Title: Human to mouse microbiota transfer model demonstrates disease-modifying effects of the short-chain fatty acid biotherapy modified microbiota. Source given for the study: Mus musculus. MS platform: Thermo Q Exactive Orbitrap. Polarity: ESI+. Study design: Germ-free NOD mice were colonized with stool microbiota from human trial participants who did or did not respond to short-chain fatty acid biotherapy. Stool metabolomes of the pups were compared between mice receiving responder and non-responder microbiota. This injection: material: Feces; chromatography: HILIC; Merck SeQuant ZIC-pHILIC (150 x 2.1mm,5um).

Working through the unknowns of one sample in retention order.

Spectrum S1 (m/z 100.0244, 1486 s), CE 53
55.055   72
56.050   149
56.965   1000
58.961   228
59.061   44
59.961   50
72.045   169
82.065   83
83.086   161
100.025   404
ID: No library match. No confident formula. The spectrum may be mixed.

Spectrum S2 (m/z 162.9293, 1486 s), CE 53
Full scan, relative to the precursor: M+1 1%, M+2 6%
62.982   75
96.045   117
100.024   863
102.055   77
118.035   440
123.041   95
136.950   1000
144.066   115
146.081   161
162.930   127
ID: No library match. No confident formula.

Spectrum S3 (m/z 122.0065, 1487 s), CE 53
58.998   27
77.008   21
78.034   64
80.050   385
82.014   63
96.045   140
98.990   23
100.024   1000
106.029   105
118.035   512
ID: Reads as magnesium adduct ion (MgC2H5NO2Na+). Confidence 0.84. The spectrum may be mixed.

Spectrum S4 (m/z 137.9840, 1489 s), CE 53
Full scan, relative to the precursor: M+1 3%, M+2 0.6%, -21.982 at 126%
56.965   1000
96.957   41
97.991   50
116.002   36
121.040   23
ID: Likely inorganic or metal-containing ion. Confidence 0.80.

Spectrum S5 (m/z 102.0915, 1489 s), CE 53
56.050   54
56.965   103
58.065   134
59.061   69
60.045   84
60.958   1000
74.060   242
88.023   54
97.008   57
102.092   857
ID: Ion formula C5H12NO+; adduct and structure open. The spectrum may be mixed.

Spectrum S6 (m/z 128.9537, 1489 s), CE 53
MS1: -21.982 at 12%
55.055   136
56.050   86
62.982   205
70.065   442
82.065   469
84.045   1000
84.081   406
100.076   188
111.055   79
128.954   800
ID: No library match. No confident formula.

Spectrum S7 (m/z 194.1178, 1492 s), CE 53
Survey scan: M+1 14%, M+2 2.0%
58.065   191 "C3H8N+"
72.081   217 "C4H10N+"
89.060   68
107.049   453 "C7H7O+ (loss of C4H9NO)"
123.011   70
135.044   500 "C8H7O2+ (loss of C3H9N)"
149.024   135
163.076   137 "C10H11O2+ (loss of CH5N)"
177.091   60 "C11H13O2+ (loss of NH3)"
194.118   1000 "C11H16NO2+ (precursor)"
ID: C11H16NO2+; most likely C11H15NO2 as [M+H]+. No structure assigned. Confidence 0.85.
Possible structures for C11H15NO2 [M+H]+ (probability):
3,4-Methylenedioxy-N-methylamphetamine (MDMA), CNC(C)Cc1ccc2c(c1)OCO2 (0.14)
something else (0.86)

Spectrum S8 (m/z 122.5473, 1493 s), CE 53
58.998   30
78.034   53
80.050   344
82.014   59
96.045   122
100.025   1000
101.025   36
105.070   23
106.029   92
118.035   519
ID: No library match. No confident formula. The spectrum may be mixed.

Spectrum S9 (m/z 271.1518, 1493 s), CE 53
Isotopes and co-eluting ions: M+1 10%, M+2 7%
70.065   543 "C4H8N+"
71.049   125 "C4H7O+"
80.050   142 "C5H6N+"
123.055   204 "C6H7N2O+"
125.071   178 "C6H9N2O+"
153.066   261 "C7H9N2O2+"
195.076   429
212.104   250 "C9H14N3O3+ (loss of CH5N3)"
254.124   109
271.153   1000 "C10H19N6O3+ (precursor)"
ID: Ion formula probably C10H19N6O3+. Class: Carboxylic acids and derivatives. Confidence 0.79.

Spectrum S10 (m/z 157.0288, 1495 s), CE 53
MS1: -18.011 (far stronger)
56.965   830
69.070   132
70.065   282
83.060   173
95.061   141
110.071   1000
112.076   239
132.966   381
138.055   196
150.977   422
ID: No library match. No confident formula. Small ions: 95.061 C5H7N2+, 83.060 C4H7N2+.

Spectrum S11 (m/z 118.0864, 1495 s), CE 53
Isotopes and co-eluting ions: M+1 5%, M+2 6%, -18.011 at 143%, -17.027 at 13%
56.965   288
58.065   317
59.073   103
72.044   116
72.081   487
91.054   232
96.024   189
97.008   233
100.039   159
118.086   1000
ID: Ion formula C5H12NO2+; adduct and structure open.

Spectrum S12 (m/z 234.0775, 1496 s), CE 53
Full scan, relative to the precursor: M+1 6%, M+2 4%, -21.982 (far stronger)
70.065   28
71.049   40 "C4H7O+"
112.074   210 "C4H11NNaO+"
128.954   32
130.098   223
144.993   757 "C3H6NaO3S+ (loss of C4H11NO)"
163.004   26
173.082   43
217.108   65
234.077   1000 "C7H17NNaO4S+ (precursor)"
ID: [M+Na]+ of C7H17NO4S; best candidate, uncertain: C[N+](C)(CCO)CCCS(=O)(=O)[O-]. Confidence 0.56.
Possible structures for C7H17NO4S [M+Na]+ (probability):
C[N+](C)(CCO)CCCS(=O)(=O)[O-] (0.56)
something else (0.44)

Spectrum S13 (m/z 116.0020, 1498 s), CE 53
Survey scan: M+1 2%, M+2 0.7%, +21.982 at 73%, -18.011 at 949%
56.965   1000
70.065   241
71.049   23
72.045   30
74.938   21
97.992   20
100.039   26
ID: Reads as calcium adduct ion (CaC2H6NO2+). Confidence 0.60.

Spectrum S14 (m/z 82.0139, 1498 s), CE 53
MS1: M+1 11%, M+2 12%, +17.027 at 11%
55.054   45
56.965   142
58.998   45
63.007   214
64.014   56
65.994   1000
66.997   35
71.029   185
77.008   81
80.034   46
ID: Reads as magnesium adduct ion (MgC2H4NO+). Confidence 0.69.

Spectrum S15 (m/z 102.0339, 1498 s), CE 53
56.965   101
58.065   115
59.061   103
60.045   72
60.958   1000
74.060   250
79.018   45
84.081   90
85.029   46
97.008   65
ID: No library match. No confident formula. The spectrum may be mixed.

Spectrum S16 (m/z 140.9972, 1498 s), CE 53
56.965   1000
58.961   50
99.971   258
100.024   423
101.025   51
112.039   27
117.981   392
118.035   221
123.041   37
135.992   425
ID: Likely metal adduct ion. Confidence 0.70. The spectrum may be mixed.

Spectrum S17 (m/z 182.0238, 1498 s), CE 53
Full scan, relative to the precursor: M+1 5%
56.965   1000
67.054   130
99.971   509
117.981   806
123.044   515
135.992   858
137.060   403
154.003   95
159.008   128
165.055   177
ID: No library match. No confident formula.

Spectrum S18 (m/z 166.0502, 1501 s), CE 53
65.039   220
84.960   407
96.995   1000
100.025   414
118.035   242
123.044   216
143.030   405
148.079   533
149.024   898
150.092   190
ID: Ion formula probably C8H8NO3+. Much of the strong signal is not assigned to this ion. The spectrum may be mixed.

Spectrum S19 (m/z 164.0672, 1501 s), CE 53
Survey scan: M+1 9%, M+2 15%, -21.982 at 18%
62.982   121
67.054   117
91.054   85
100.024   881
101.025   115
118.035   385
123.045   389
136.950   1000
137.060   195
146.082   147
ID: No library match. No confident formula. Small ions: 91.054 C7H7+, 67.054 C5H7+.

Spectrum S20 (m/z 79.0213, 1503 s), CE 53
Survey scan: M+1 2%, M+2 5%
61.011   217 "C2H5S+ (loss of H2O)"
62.019   66
62.990   34
63.998   907
79.021   1000 "C2H7OS+ (precursor)"
ID: Best structure, with high confidence: Dimethyl sulfoxide, C[S+](C)[O-] (C2H6OS, [M+H]+). Confidence 0.90.
Possible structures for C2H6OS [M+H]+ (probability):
Dimethyl sulfoxide, C[S+](C)[O-] (0.90)
something else (0.10)

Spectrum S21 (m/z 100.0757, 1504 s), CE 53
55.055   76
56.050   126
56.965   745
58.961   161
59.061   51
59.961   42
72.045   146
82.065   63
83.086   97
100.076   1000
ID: Ion formula C5H10NO+; adduct and structure open. The spectrum may be mixed.

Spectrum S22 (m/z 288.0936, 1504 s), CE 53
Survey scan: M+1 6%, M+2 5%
58.065   64 "C3H8N+"
96.995   1000 "CH5O3S+"
97.995   48
115.006   81
120.011   33
168.069   131 "C5H14NO3S+"
200.989   90 "C4H9O5S2+ (loss of C5H13N)"
270.083   488 "C9H20NO4S2+ (loss of H2O)"
271.084   70
288.093   835 "C9H22NO5S2+ (precursor)"
ID: Ion formula probably C9H22NO5S2+. Confidence 0.53.

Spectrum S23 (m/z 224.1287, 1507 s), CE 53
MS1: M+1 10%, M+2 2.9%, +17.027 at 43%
58.065   98 "C3H8N+"
65.039   123 "C5H5+"
79.054   139 "C6H7+"
91.054   264 "C7H7+"
93.070   287 "C7H9+"
95.049   180 "C6H7O+"
121.065   202 "C8H9O+"
149.024   571
165.055   277 "C9H9O3+ (loss of C3H9N)"
224.129   1000 "C12H18NO3+ (precursor)"
ID: Ion formula C12H18NO3+; adduct and structure open. Confidence 0.91.

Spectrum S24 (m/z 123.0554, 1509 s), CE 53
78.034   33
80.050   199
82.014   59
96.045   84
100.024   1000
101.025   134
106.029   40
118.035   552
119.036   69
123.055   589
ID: Ion formula probably C6H7N2O+. Much of the strong signal is not assigned to this ion. The spectrum may be mixed.

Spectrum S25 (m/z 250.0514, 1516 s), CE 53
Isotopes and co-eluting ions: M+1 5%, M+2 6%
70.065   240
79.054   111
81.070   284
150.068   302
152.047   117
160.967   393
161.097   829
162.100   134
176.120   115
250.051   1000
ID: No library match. No confident formula.

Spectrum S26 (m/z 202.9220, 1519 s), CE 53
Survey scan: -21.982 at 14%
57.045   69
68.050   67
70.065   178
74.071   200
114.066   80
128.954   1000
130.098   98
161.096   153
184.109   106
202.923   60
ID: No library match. No confident formula.

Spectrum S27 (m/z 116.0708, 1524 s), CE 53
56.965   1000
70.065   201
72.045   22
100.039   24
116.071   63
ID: Ion formula C5H10NO2+; adduct and structure open. May be an in-source fragment. Much of the strong signal is not assigned to this ion. The spectrum may be mixed.

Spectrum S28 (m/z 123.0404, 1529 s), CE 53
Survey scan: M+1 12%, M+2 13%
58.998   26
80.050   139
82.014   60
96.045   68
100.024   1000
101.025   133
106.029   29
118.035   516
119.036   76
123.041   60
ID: Reads as magnesium adduct ion (MgC4H7N2O+). Confidence 0.90.

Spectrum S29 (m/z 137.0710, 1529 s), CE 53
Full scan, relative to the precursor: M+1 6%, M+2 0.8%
62.982   26
65.039   30 "C5H5+ (loss of C2H4N2O)"
67.054   18 "C5H7+ (loss of C2H2N2O)"
93.057   20 "C6H7N+•"
94.065   197 "C6H8N+ (loss of HNCO)"
96.045   50 "C5H6NO+ (loss of C2H3N)"
96.957   88
110.060   72 "C6H8NO+ (loss of HCN)"
114.968   17
137.071   1000 "C7H9N2O+ (precursor)"
ID: [M]+ of C7H9N2O, probably 1-Methylnicotinamide, C[n+]1cccc(C(N)=O)c1. Confidence 0.87.
Possible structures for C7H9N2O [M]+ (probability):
1-Methylnicotinamide, C[n+]1cccc(C(N)=O)c1 (0.87)
something else (0.13)

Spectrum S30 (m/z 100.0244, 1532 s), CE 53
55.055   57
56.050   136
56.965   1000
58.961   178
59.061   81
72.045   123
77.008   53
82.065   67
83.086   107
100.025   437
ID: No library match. No confident formula. The spectrum may be mixed.

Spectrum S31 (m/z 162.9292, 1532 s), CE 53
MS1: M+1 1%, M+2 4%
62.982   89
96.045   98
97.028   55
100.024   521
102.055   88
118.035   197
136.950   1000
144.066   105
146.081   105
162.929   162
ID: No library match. No confident formula.

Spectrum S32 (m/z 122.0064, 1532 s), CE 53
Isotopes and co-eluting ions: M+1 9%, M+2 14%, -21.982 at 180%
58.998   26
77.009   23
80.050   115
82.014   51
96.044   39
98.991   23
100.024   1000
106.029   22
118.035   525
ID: Reads as magnesium adduct ion (MgC2H5NO2Na+). Confidence 0.84.

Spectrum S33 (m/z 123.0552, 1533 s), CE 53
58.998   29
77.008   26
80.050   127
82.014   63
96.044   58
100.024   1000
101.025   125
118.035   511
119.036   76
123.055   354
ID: Ion formula probably C6H7N2O+. Much of the strong signal is not assigned to this ion. The spectrum may be mixed.

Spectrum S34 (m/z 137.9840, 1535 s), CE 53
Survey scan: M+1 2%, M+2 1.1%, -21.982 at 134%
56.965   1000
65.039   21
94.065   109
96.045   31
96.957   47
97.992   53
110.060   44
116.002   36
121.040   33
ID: Likely inorganic or metal-containing ion. Confidence 0.80.
